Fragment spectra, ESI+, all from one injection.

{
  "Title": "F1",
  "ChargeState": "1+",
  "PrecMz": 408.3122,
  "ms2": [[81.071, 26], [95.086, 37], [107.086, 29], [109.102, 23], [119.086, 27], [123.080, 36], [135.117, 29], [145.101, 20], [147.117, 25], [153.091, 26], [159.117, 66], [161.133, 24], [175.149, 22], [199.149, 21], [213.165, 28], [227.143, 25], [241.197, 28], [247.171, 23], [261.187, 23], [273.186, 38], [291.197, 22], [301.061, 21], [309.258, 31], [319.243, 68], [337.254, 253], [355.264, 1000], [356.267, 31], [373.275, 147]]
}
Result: [M+NH4]+ of C24H38O4; a weak lead is 7alpha-hydroxy-3-oxo-5beta-cholan-24-oate, CC(CCC(=O)O)C1CCC2C3C(O)CC4CC(=O)CCC4(C)C3CCC12C or something close to it. Class: Steroids and steroid derivatives. Eluted at 1145 s.
Peak formulas, by exact mass: 159.117 C12H15+; 319.243 C24H31+; 337.254 C24H33O+; 355.264 C24H35O2+; 373.275 C24H37O3+
Candidates for C24H38O4 [M+NH4]+, with the chance of each: Apocholic acid, CC(CCC(=O)O)C1CCC2=C3CCC4CC(O)CCC4(C)C3CC(O)C21C, p=30%; 7alpha-hydroxy-3-oxo-5beta-cholan-24-oate, CC(CCC(=O)O)C1CCC2C3C(O)CC4CC(=O)CCC4(C)C3CCC12C, p=12%; other, p=58%

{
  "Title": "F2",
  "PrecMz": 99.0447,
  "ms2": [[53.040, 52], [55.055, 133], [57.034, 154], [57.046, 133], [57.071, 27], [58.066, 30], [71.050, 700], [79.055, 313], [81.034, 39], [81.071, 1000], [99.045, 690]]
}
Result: Ion C5H7O2+, likely [M+H]+ of C5H6O2; structure open. Eluted at 1146 s.

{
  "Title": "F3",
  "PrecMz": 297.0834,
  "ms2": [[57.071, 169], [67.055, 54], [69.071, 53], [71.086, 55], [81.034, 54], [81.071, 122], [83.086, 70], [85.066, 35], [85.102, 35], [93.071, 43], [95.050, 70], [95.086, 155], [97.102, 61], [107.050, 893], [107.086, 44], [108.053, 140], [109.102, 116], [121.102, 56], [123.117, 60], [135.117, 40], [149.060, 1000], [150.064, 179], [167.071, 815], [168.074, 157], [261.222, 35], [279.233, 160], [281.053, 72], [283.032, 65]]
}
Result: Likely metal adduct ion. This scan alone may not settle the call. Eluted at 1146 s.

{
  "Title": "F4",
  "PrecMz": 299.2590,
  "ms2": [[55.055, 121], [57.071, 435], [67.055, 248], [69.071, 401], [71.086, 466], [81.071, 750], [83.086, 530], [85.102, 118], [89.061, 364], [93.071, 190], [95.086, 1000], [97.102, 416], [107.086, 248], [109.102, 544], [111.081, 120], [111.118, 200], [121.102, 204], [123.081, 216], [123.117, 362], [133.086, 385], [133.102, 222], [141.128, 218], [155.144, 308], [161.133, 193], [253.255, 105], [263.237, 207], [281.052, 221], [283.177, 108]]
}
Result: Ion C18H35O3+, likely [M+H]+ of C18H34O3; structure open. Eluted at 1148 s.
Peak formulas, by exact mass: 55.055 C4H7+; 57.071 C4H9+; 67.055 C5H7+; 69.071 C5H9+; 71.086 C5H11+; 81.071 C6H9+; 83.086 C6H11+; 85.102 C6H13+; 93.071 C7H9+; 95.086 C7H11+; 97.102 C7H13+; 107.086 C8H11+; 109.102 C8H13+; 111.081 C7H11O+; 111.118 C8H15+; 121.102 C9H13+; 123.081 C8H11O+; 123.117 C9H15+; 133.102 C10H13+; 141.128 C9H17O+; 155.144 C10H19O+; 161.133 C12H17+; 253.255 C17H33O+; 263.237 C18H31O+
Candidates for C18H34O3 [M+H]+, with the chance of each: 9-Oxooctadecanoic acid, CCCCCCCCCC(=O)CCCCCCCC(=O)O, p=30%; 10-Oxooctadecanoic acid, CCCCCCCCC(=O)CCCCCCCCC(=O)O, p=5%; FA 18:1+1O, CCCCCCCCC1OC1CCCCCCCC(=O)O, p=4%; other, p=61%

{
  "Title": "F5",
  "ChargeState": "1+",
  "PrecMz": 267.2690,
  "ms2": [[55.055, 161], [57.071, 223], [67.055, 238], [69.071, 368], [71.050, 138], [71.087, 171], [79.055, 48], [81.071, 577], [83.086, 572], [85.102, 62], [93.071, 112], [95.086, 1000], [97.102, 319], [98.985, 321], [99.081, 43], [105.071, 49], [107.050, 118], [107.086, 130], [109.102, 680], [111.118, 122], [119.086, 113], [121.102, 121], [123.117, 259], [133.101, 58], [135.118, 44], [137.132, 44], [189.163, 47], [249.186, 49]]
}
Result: Tentatively the lipid FOH 18:2 (C18H34O, [M+H]+). Eluted at 1149 s.
Peak formulas, by exact mass: 55.055 C4H7+; 57.071 C4H9+; 67.055 C5H7+; 69.071 C5H9+; 71.050 C4H7O+; 71.087 C5H11+; 79.055 C6H7+; 81.071 C6H9+; 83.086 C6H11+; 85.102 C6H13+; 93.071 C7H9+; 95.086 C7H11+; 97.102 C7H13+; 99.081 C6H11O+; 107.086 C8H11+; 109.102 C8H13+; 111.118 C8H15+; 121.102 C9H13+; 123.117 C9H15+; 135.118 C10H15+

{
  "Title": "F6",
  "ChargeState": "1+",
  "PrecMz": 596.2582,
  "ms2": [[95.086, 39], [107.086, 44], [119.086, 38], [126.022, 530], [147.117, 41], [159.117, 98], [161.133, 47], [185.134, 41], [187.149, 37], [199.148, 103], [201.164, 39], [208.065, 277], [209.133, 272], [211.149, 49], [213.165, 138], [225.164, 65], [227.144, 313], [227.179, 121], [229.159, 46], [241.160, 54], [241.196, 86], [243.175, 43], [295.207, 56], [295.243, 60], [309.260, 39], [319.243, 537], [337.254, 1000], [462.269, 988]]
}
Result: [M+H]+ of C26H45NO10S2; a weak lead is 3-Sulfocholyltaurine, CC(CCC(=O)NCCS(=O)(=O)O)C1CCC2C3C(O)CC4CC(OS(=O)(=O)O)CCC4(C)C3CC(O)C12C or something close to it. Eluted at 1151 s.
Peak formulas, by exact mass: 107.086 C8H11+; 126.022 C2H8NO3S+; 147.117 C11H15+; 159.117 C12H15+; 161.133 C12H17+; 185.134 C14H17+; 199.148 C15H19+; 208.065 C7H14NO4S+; 209.133 C16H17+; 211.149 C16H19+; 213.165 C16H21+; 225.164 C17H21+; 227.144 C16H19O+; 229.159 C16H21O+; 241.160 C17H21O+; 241.196 C18H25+; 243.175 C17H23O+; 295.207 C21H27O+; 295.243 C22H31+; 319.243 C24H31+; 337.254 C24H33O+
Candidates for C26H45NO10S2 [M+H]+, with the chance of each: 3-Sulfocholyltaurine, CC(CCC(=O)NCCS(=O)(=O)O)C1CCC2C3C(O)CC4CC(OS(=O)(=O)O)CCC4(C)C3CC(O)C12C, p=40%; CC(CCC(=O)NCCS(=O)(=O)O)C1CCC2C3C(OS(=O)(=O)O)CC4CC(O)CCC4(C)C3CC(O)C12C, p=13%; CC(CCC(=O)NCCS(=O)(=O)O)C1CCC2C3C(OS(=O)(=O)O)C(O)C4CC(O)CCC4(C)C3CCC12C, p=6%; other, p=41%

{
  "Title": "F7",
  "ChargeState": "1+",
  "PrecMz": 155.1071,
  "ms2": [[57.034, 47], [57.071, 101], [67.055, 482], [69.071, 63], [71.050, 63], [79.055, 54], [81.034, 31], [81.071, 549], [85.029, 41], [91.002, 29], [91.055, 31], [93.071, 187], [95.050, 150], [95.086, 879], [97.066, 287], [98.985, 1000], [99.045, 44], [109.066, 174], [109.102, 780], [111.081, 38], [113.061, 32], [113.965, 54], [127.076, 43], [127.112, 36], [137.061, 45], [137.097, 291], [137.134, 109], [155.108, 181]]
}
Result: Ion C9H15O2+, likely [M+H]+ of C9H14O2; structure open. Eluted at 1151 s.
Peak formulas, by exact mass: 57.034 C3H5O+; 57.071 C4H9+; 67.055 C5H7+; 69.071 C5H9+; 71.050 C4H7O+; 79.055 C6H7+; 81.071 C6H9+; 85.029 C4H5O2+; 93.071 C7H9+; 95.050 C6H7O+; 95.086 C7H11+; 97.066 C6H9O+; 99.045 C5H7O2+; 109.066 C7H9O+; 109.102 C8H13+; 127.076 C7H11O2+; 137.097 C9H13O+; 155.108 C9H15O2+ precursor

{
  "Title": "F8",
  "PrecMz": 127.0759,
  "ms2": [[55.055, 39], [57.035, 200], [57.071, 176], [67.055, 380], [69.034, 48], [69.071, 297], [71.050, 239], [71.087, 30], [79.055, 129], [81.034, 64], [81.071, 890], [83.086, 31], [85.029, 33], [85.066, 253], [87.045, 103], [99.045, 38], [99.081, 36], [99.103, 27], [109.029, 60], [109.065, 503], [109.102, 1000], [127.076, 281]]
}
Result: Ion C7H11O2+, likely [M+H]+ of C7H10O2; structure open. Eluted at 1152 s.
Peak formulas, by exact mass: 57.035 C3H5O+; 57.071 C4H9+; 67.055 C5H7+; 69.034 C4H5O+; 69.071 C5H9+; 71.050 C4H7O+; 79.055 C6H7+; 81.034 C5H5O+; 81.071 C6H9+; 85.066 C5H9O+; 87.045 C4H7O2+; 109.065 C7H9O+; 127.076 C7H11O2+ precursor

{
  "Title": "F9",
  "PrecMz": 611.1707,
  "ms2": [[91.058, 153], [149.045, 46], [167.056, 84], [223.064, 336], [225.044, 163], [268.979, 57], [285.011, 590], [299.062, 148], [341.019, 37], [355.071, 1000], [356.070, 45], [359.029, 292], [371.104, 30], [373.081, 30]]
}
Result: Likely siloxane background ion. Eluted at 1155 s.

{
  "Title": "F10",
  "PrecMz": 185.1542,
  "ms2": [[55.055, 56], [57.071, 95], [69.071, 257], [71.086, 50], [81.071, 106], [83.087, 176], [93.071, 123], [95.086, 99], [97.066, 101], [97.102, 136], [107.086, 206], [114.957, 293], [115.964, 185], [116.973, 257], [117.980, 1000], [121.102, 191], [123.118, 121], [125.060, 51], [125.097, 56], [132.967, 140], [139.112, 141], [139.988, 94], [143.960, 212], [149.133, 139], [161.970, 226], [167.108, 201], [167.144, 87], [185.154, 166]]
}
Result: Ion C11H21O2+, likely [M+H]+ of C11H20O2; structure open. Some main peaks are unassigned, so the spectrum may be mixed. Eluted at 1156 s.

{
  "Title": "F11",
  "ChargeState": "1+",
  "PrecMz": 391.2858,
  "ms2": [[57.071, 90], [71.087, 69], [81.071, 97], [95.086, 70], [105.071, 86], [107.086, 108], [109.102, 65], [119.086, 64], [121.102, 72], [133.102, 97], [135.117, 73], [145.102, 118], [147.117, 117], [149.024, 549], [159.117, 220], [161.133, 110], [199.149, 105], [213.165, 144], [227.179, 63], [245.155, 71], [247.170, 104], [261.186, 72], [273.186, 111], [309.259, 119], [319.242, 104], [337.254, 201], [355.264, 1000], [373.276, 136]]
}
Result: Likely 12-Ketolithocholic acid, CC(CCC(=O)O)C1CCC2C3CCC4CC(O)CCC4(C)C3CC(=O)C12C or a close isomer (C24H38O4, [M+H]+). Eluted at 1157 s.
Peak formulas, by exact mass: 57.071 C4H9+; 71.087 C5H11+; 81.071 C6H9+; 95.086 C7H11+; 105.071 C8H9+; 107.086 C8H11+; 109.102 C8H13+; 119.086 C9H11+; 121.102 C9H13+; 133.102 C10H13+; 135.117 C10H15+; 145.102 C11H13+; 147.117 C11H15+; 149.024 C8H5O3+; 159.117 C12H15+; 161.133 C12H17+; 199.149 C15H19+; 213.165 C16H21+; 245.155 C16H21O2+; 247.170 C16H23O2+; 261.186 C17H25O2+; 273.186 C18H25O2+; 309.259 C23H33+; 319.242 C24H31+; 337.254 C24H33O+; 355.264 C24H35O2+; 373.276 C24H37O3+
Candidates for C24H38O4 [M+H]+, with the chance of each: 12-Ketolithocholic acid, CC(CCC(=O)O)C1CCC2C3CCC4CC(O)CCC4(C)C3CC(=O)C12C, p=28%; 3beta-Hydroxy-11-oxo-5beta-cholan-24-oic Acid, CC(CCC(=O)O)C1CCC2C3CCC4CC(O)CCC4(C)C3C(=O)CC12C, p=12%; 3alpha,7beta-Dihydroxy-5beta-chol-22-en-24-oic Acid, CC(C=CC(=O)O)C1CCC2C3C(O)CC4CC(O)CCC4(C)C3CCC12C, p=6%; 7beta-Hydroxy-12-oxo-5beta-cholan-24-oic Acid, CC(CCC(=O)O)C1CCC2C3C(O)CC4CCCCC4(C)C3CC(=O)C12C, p=5%; other, p=49%

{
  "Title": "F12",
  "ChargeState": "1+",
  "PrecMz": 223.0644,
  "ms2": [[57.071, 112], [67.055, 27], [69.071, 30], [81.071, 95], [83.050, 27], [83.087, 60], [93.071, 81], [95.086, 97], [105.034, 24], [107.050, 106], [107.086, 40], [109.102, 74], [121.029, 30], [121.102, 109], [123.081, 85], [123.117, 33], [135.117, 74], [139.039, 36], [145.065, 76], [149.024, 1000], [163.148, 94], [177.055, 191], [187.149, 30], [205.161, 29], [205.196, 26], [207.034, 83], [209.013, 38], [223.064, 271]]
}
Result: Small ions: 107.050 C7H7O+, 95.086 C7H11+, 93.071 C7H9+, 83.087 C6H11+, 81.071 C6H9+, 57.071 C4H9+. Eluted at 1158 s.

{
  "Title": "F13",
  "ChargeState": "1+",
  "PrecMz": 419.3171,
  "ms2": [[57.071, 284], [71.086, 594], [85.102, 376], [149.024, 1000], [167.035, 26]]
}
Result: Formula candidates: C26H43O4+ 0.90. The first would be C26H42O4 as [M+H]+. Assuming C26H43O4+: main product ions: 149.024 C8H5O3+, 85.102 C6H13+, 71.086 C5H11+, 57.071 C4H9+. Eluted at 1158 s.

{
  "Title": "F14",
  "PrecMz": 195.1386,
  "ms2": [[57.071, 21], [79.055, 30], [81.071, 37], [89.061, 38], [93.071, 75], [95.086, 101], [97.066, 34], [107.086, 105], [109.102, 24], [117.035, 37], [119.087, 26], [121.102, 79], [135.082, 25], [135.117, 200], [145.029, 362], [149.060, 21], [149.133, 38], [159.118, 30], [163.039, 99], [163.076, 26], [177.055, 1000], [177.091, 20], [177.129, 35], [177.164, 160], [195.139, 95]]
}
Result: Ion C12H19O2+, likely [M+H]+ of C12H18O2; structure open. Some main peaks are unassigned, so the spectrum may be mixed. Eluted at 1159 s.

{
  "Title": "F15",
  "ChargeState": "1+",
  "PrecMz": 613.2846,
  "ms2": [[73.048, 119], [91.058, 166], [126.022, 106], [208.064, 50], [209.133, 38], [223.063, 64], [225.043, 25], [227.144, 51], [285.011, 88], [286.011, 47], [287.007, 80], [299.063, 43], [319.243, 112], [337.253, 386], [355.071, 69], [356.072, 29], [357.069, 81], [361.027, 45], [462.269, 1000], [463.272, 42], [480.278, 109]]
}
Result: [M+NH4]+ of C26H45NO10S2; a weak lead is 3-Sulfocholyltaurine, CC(CCC(=O)NCCS(=O)(=O)O)C1CCC2C3C(O)CC4CC(OS(=O)(=O)O)CCC4(C)C3CC(O)C12C or something close to it. Class: Steroids and steroid derivatives. Eluted at 1160 s.
Peak formulas, by exact mass: 91.058 C4H11S+; 126.022 C2H8NO3S+; 227.144 C16H19O+; 285.011 C8H13O7S2+; 355.071 C12H19O10S+; 357.069 C12H21O8S2+; 361.027 C10H17O10S2+
Candidates for C26H45NO10S2 [M+NH4]+, with the chance of each: 3-Sulfocholyltaurine, CC(CCC(=O)NCCS(=O)(=O)O)C1CCC2C3C(O)CC4CC(OS(=O)(=O)O)CCC4(C)C3CC(O)C12C, p=12%; other, p=88%

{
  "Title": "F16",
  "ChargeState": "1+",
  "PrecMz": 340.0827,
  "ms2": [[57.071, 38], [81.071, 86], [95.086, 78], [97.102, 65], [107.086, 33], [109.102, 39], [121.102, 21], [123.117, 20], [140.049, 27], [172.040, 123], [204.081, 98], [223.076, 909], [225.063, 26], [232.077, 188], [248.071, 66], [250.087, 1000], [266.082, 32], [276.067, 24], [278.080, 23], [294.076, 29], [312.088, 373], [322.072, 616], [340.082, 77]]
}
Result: Ion C18H14NO6+, likely [M+H]+ of C18H13NO6; structure open. Eluted at 1160 s.
Peak formulas, by exact mass: 172.040 C10H6NO2+; 204.081 C15H10N+; 223.076 C15H11O2+; 232.077 C16H10NO+; 248.071 C16H10NO2+; 250.087 C16H12NO2+; 312.088 C17H14NO5+; 322.072 C18H12NO5+; 340.082 C18H14NO6+ precursor
Candidates for C18H13NO6 [M+H]+, with the chance of each: O=C(O)c1ccc2c(c1)C(=O)N(C(Cc1ccccc1)C(=O)O)C2=O, p=19%; 3,4-bis(4-hydroxyphenyl)-1H-pyrrole-2,5-dicarboxylic acid, O=C(O)c1[nH]c(C(=O)O)c(-c2ccc(O)cc2)c1-c1ccc(O)cc1, p=10%; other, p=71%

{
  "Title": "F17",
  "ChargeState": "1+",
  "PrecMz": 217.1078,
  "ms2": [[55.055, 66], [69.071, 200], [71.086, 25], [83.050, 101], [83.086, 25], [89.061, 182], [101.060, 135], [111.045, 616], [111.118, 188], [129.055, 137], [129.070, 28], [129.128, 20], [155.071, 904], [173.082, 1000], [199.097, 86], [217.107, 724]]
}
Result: Tentatively Lactone G (AA-DEG), O=C1CCCCC(=O)OCCOCCO1 (C10H16O5, [M+H]+). Eluted at 1163 s.
Peak formulas, by exact mass: 55.055 C4H7+; 69.071 C5H9+; 83.050 C5H7O+; 89.061 C4H9O2+; 101.060 C5H9O2+; 111.045 C6H7O2+; 111.118 C8H15+; 129.055 C6H9O3+; 155.071 C8H11O3+; 173.082 C8H13O4+; 199.097 C10H15O4+; 217.107 C10H17O5+ precursor
Candidates for C10H16O5 [M+H]+, with the chance of each: Lactone G (AA-DEG), O=C1CCCCC(=O)OCCOCCO1, p=61%; other, p=39%

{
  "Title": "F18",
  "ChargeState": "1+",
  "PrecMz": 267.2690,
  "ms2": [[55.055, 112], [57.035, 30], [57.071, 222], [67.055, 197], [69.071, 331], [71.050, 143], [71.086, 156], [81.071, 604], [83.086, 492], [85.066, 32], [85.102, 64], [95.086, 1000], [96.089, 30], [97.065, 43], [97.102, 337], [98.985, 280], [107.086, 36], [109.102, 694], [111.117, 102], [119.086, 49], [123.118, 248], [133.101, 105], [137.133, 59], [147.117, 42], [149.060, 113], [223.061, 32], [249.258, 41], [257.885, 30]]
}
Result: Tentatively the lipid FOH 18:2 (C18H34O, [M+H]+). Eluted at 1165 s.
Peak formulas, by exact mass: 55.055 C4H7+; 57.071 C4H9+; 67.055 C5H7+; 69.071 C5H9+; 71.050 C4H7O+; 71.086 C5H11+; 81.071 C6H9+; 83.086 C6H11+; 85.102 C6H13+; 95.086 C7H11+; 97.065 C6H9O+; 97.102 C7H13+; 109.102 C8H13+; 111.117 C8H15+; 123.118 C9H15+; 137.133 C10H17+; 249.258 C18H33+

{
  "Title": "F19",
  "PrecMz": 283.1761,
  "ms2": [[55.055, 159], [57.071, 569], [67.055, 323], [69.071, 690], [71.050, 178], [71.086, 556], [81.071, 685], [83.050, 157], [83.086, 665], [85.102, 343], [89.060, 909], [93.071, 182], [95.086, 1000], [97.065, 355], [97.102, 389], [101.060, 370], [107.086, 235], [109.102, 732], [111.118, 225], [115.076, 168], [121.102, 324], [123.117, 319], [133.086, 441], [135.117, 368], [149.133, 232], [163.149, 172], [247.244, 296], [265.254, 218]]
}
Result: Ion C12H27O7+, likely [M+H]+ of C12H26O7; structure open. Eluted at 1165 s.
Peak formulas, by exact mass: 55.055 C4H7+; 57.071 C4H9+; 67.055 C5H7+; 69.071 C5H9+; 71.050 C4H7O+; 71.086 C5H11+; 81.071 C6H9+; 83.050 C5H7O+; 83.086 C6H11+; 85.102 C6H13+; 89.060 C4H9O2+; 93.071 C7H9+; 95.086 C7H11+; 97.065 C6H9O+; 97.102 C7H13+; 101.060 C5H9O2+; 107.086 C8H11+; 109.102 C8H13+; 111.118 C8H15+; 115.076 C6H11O2+; 121.102 C9H13+; 123.117 C9H15+; 133.086 C6H13O3+; 135.117 C10H15+; 149.133 C11H17+
Candidates for C12H26O7 [M+H]+, with the chance of each: Hexaethylene glycol, OCCOCCOCCOCCOCCOCCO, p=29%; other, p=71%

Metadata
Organism or sample type: Mus musculus
Acquired on: Q-Exactive
Study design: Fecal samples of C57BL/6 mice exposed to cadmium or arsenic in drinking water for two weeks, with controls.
This injection: strain: C57BL/6; medium: drinking water; method: nanoLC Q-Exactive positive DDA; time: 2 weeks exposure; material: feces
Study: Fecal samples of mice exposed to heavy metals
Repository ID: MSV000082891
